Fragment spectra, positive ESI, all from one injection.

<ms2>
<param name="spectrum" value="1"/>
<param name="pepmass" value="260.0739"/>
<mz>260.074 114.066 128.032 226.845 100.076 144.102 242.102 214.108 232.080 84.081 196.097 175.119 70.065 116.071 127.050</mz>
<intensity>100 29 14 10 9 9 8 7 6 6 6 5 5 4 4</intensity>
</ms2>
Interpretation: Mass differences fit CO to 232.080, C5H8O4 to 128.032. Low-mass fragments fit 127.050 C5H7N2O2+, 116.071 C5H10NO2+, 114.066 C4H8N3O+, 100.076 C5H10NO+, 70.065 C4H8N+. Possible markers: 70.065 (proline immonium). Energy setting: 30.

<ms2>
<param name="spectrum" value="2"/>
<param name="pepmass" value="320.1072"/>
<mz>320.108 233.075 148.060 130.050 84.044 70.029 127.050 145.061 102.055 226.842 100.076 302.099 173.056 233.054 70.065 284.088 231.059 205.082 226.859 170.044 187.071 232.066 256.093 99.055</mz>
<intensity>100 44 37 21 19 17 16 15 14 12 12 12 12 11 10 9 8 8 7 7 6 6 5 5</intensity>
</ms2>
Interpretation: Likely formula C11H17N3O8 ([M+H]+, ion C11H18N3O8+). Estimated probability 0.94. Energy setting: 30.
Peak formulas, by exact mass: 70.029 C3H4NO+ | 70.065 C4H8N+ | 84.044 C4H6NO+ | 99.055 C4H7N2O+ | 100.076 C5H10NO+ | 102.055 C4H8NO2+ | 127.050 C5H7N2O2+ | 130.050 C5H8NO3+ | 145.061 C5H9N2O3+ | 148.060 C5H10NO4+ | 170.044 C7H8NO4+ | 173.056 C6H9N2O4+ | 187.071 C7H11N2O4+ | 205.082 C7H13N2O5+ | 233.054 C8H11NO7+• | 256.093 C10H14N3O5+ (loss of CH2O2 + H2O) | 284.088 C11H14N3O6+ (loss of 2 H2O) | 302.099 C11H16N3O7+ (loss of H2O) | 320.108 precursor
Candidates for C11H17N3O8 [M+H]+, with the chance of each: 0.26 Asp-Gly-Glu, NC(CC(=O)O)C(=O)NCC(=O)NC(CCC(=O)O)C(=O)O | 0.04 NC(CC(=O)NCC(=O)NC(CCC(=O)O)C(=O)O)C(=O)O (in silico) | 0.70 none of these

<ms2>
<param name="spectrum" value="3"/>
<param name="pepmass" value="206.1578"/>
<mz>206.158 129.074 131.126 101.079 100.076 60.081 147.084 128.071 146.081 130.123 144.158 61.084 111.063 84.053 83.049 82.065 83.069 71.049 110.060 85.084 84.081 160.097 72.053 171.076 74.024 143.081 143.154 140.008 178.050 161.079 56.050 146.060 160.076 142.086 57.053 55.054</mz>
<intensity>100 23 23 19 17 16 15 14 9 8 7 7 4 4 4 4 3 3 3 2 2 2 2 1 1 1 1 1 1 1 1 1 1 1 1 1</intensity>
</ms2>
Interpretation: Ion formula probably C9H21N2O3+. The selected precursor is its M+1 isotope peak. Energy setting: 30.

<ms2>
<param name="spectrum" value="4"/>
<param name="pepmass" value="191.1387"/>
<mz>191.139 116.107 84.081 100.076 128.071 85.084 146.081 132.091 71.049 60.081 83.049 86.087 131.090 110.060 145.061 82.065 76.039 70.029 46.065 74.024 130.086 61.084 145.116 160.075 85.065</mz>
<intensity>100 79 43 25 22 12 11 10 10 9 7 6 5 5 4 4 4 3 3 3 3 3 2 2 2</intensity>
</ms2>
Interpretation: Ion formula probably C8H19N2O3+. This spectrum alone may not be enough to confirm it. Estimated probability 0.74. Energy setting: 30.
Peak formulas, by exact mass: 60.081 C3H10N+ | 70.029 C3H4NO+ | 71.049 C4H7O+ | 76.039 C2H6NO2+ | 82.065 C5H8N+ | 83.049 C5H7O+ | 84.081 C5H10N+ | 100.076 C5H10NO+ (loss of C3H9NO2) | 110.060 C6H8NO+ (loss of C2H11NO2) | 116.107 C6H14NO+ (loss of C2H5NO2) | 128.071 C6H10NO2+ (loss of C2H9NO) | 146.081 C6H12NO3+ (loss of C2H7N) | 191.139 precursor

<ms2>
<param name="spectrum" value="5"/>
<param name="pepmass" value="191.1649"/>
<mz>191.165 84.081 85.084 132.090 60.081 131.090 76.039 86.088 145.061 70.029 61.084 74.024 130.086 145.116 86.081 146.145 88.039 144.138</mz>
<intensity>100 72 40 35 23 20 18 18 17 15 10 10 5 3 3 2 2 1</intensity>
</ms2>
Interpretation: Mass differences fit C3H9N to 132.090. Energy setting: 30.

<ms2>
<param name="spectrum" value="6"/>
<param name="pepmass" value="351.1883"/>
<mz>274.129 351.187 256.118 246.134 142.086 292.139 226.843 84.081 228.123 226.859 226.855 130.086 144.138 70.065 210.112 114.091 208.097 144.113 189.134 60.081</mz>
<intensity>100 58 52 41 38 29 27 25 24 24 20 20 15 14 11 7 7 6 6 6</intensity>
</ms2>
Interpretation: Low-mass fragments fit 144.138 C8H18NO+, 144.113 C6H14N3O+, 142.086 C7H12NO2+, 130.086 C6H12NO2+, 114.091 C6H12NO+, 84.081 C5H10N+, 70.065 C4H8N+, 60.081 C3H10N+. Possible markers: 84.081 (lysine or pipecolate immonium). Energy setting: 30.

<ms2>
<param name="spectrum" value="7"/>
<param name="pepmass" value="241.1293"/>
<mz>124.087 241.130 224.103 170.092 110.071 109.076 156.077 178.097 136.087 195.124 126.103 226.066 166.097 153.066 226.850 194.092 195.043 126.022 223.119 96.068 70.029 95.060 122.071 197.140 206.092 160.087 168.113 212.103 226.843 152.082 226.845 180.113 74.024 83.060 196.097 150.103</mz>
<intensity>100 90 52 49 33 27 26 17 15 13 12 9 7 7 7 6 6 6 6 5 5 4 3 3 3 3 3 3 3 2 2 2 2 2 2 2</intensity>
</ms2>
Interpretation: Tentatively Homocarnosine, NCCCC(=O)NC(Cc1cnc[nH]1)C(=O)O or a related isomer (C10H16N4O3, [M+H]+). Likely class: Peptidomimetics. Estimated probability 0.50. Energy setting: 30.
Peak formulas, by exact mass: 70.029 C3H4NO+ | 109.076 C6H9N2+ | 110.071 C5H8N3+ | 124.087 C6H10N3+ | 126.103 C6H12N3+ | 136.087 C7H10N3+ | 153.066 C7H9N2O2+ (loss of C3H8N2O) | 156.077 C6H10N3O2+ (loss of C4H7NO) | 166.097 C8H12N3O+ (loss of C2H5NO2) | 170.092 C7H12N3O2+ (loss of C3H5NO) | 178.097 C9H12N3O+ (loss of CH5NO2) | 194.092 C9H12N3O2+ (loss of CH5NO) | 195.124 C9H15N4O+ (loss of CH2O2) | 223.119 C10H15N4O2+ (loss of H2O) | 224.103 C10H14N3O3+ (loss of NH3) | 241.130 precursor

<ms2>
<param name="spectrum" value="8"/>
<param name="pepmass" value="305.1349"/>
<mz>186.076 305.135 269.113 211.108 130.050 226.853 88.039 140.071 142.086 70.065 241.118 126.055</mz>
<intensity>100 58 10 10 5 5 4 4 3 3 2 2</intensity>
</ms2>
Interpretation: Likely formula C12H20N2O7 ([M+H]+, ion C12H21N2O7+). Likely class: Carboxylic acids and derivatives. Estimated probability 0.87. Energy setting: 30.
Peak formulas, by exact mass: 88.039 C3H6NO2+ | 130.050 C5H8NO3+ | 186.076 C8H12NO4+ | 211.108 C10H15N2O3+ (loss of C2H6O4) | 269.113 C12H17N2O5+ (loss of 2 H2O) | 305.135 precursor

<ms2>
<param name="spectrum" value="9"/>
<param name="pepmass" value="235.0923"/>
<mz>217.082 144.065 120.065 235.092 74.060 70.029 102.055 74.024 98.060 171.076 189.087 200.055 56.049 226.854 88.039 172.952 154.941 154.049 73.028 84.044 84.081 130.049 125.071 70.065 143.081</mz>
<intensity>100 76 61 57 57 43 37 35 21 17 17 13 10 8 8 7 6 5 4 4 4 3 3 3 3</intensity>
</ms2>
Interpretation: Tentatively beta-aspartyl-threonine, CC(O)C(NC(=O)CC(N)C(=O)O)C(=O)O or a related isomer (C8H14N2O6, [M+H]+). Estimated probability 0.51. Energy setting: 30.
Peak formulas, by exact mass: 56.049 C3H6N+ | 70.029 C3H4NO+ | 73.028 C3H5O2+ | 74.024 C2H4NO2+ | 74.060 C3H8NO+ | 88.039 C3H6NO2+ | 98.060 C5H8NO+ | 102.055 C4H8NO2+ | 120.065 C4H10NO3+ | 144.065 C6H10NO3+ (loss of C2H5NO3) | 154.049 C7H8NO3+ (loss of CH7NO3) | 171.076 C7H11N2O3+ (loss of CH2O2 + H2O) | 189.087 C7H13N2O4+ (loss of CH2O2) | 200.055 C8H10NO5+ (loss of H2O + NH3) | 217.082 C8H13N2O5+ (loss of H2O) | 235.092 precursor
Candidates for C8H14N2O6 [M+H]+, with the chance of each: 0.38 beta-aspartyl-threonine, CC(O)C(NC(=O)CC(N)C(=O)O)C(=O)O | 0.09 aspartylthreonine, CC(O)C(NC(=O)C(N)CC(=O)O)C(=O)O | 0.53 none of these

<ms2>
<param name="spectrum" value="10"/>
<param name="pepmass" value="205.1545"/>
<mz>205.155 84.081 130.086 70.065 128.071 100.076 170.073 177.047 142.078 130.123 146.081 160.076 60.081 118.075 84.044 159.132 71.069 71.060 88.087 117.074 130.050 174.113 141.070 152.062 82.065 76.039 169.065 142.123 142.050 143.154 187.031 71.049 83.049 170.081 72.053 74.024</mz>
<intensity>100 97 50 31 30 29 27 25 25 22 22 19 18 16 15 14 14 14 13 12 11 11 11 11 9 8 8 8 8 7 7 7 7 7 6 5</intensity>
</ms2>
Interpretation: Ion formula probably C9H21N2O3+. Estimated probability 0.81. Energy setting: 30.
Peak formulas, by exact mass: 60.081 C3H10N+ | 70.065 C4H8N+ | 71.049 C4H7O+ | 71.060 C3H7N2+ | 74.024 C2H4NO2+ | 76.039 C2H6NO2+ | 82.065 C5H8N+ | 83.049 C5H7O+ | 84.044 C4H6NO+ | 84.081 C5H10N+ | 100.076 C5H10NO+ | 128.071 C6H10NO2+ (loss of C3H11NO) | 130.086 C6H12NO2+ (loss of C3H9NO) | 130.123 C7H16NO+ (loss of C2H5NO2) | 142.123 C8H16NO+ (loss of CH5NO2) | 143.154 C8H19N2+ (loss of CH2O3) | 146.081 C6H12NO3+ (loss of C3H9N) | 174.113 C8H16NO3+ (loss of CH5N) | 205.155 precursor
Candidates, with the chance of each: 0.30 3-Hydroxy-N6,N6,N6-trimethyl-lysine, C[N+](C)(C)CCCC(O)C(N)C(=O)O as [M]+ | 0.06 3-Hydroxy-N6,N6,N6-trimethyl-lysine, C[N+](C)(C)CCCC(O)C(N)C(=O)[O-] as [M+H]+ | 0.64 none of these

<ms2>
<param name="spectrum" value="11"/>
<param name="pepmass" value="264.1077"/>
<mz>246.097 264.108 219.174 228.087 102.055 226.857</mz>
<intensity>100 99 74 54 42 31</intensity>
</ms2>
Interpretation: Ion formula probably C10H18NO7+. Estimated probability 0.58. Energy setting: 30.
Peak formulas, by exact mass: 102.055 C4H8NO2+ | 228.087 C10H14NO5+ (loss of 2 H2O) | 246.097 C10H16NO6+ (loss of H2O) | 264.108 precursor

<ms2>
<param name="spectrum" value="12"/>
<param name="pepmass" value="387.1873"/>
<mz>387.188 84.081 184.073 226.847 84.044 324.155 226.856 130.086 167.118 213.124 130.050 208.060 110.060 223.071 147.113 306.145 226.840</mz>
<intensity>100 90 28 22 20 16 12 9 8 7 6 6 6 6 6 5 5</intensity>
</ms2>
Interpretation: Formula candidates: C16H27N4O7+ (82% of fragment height). The first would be C16H26N4O7 as [M+H]+. Assuming C16H27N4O7+: peaks explained: 324.155 C15H22N3O5+, 306.145 C15H20N3O4+, 223.071 C10H11N2O4+, 213.124 C10H17N2O3+, 208.060 C10H10NO4+, 167.118 C9H15N2O+, 147.113 C6H15N2O2+, 130.086 C6H12NO2+, 130.050 C5H8NO3+, 110.060 C6H8NO+, 84.081 C5H10N+, 84.044 C4H6NO+. Energy setting: 30.

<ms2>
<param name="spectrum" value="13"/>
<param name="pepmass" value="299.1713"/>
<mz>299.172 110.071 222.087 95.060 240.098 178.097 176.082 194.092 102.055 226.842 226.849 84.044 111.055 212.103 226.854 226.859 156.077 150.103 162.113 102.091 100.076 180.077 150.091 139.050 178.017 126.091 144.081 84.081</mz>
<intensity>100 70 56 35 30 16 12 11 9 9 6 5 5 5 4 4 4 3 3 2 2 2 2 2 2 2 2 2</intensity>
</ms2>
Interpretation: Mass differences fit C3H9N to 240.098. Low-mass fragments fit 156.077 C6H10N3O2+, 111.055 C5H7N2O+, 110.071 C5H8N3+, 102.055 C4H8NO2+, 95.060 C5H7N2+, 84.044 C4H6NO+. Possible markers: 110.071 (histidine immonium). Energy setting: 30.

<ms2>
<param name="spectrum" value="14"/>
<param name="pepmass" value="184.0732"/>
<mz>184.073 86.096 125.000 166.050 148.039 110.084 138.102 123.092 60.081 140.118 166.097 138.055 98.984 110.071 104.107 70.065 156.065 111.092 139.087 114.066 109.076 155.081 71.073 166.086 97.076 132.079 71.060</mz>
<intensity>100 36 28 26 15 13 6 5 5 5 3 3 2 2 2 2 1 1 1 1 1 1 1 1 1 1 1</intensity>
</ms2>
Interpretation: Ion formula C5H15NO4P+; adduct and structure open. Energy setting: 30.

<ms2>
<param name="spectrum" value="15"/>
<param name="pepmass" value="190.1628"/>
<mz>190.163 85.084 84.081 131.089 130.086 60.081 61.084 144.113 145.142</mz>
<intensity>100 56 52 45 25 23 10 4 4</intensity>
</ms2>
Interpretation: Ion formula C9H21N2O2+; adduct and structure open. The selected precursor is its M+1 isotope peak. Energy setting: 30.

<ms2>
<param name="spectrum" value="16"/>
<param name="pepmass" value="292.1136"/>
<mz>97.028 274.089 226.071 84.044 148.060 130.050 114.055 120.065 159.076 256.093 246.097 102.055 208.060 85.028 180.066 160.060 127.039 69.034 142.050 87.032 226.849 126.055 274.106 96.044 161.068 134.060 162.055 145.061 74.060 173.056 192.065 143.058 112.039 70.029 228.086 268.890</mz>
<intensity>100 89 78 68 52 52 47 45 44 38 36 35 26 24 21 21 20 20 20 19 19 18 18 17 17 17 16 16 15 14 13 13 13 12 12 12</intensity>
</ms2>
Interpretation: Tentatively Asp-Gly-Thr, CC(O)C(NC(=O)CNC(=O)C(N)CC(=O)O)C(=O)O or a related isomer (C10H17N3O7, [M+H]+). Estimated probability 0.51. Energy setting: 30.
Peak formulas, by exact mass: 69.034 C4H5O+ | 70.029 C3H4NO+ | 74.060 C3H8NO+ | 84.044 C4H6NO+ | 85.028 C4H5O2+ | 96.044 C5H6NO+ | 97.028 C5H5O2+ | 102.055 C4H8NO2+ | 112.039 C5H6NO2+ | 114.055 C5H8NO2+ | 120.065 C4H10NO3+ | 126.055 C6H8NO2+ | 127.039 C6H7O3+ | 130.050 C5H8NO3+ | 134.060 C8H8NO+ | 142.050 C6H8NO3+ | 145.061 C5H9N2O3+ | 148.060 C5H10NO4+ | 159.076 C6H11N2O3+ | 160.060 C6H10NO4+ | 162.055 C9H8NO2+ | 173.056 C6H9N2O4+ | 180.066 C9H10NO3+ | 256.093 C10H14N3O5+ (loss of 2 H2O)
Candidates for C10H17N3O7 [M+H]+, with the chance of each: 0.41 Asp-Gly-Thr, CC(O)C(NC(=O)CNC(=O)C(N)CC(=O)O)C(=O)O | 0.59 none of these
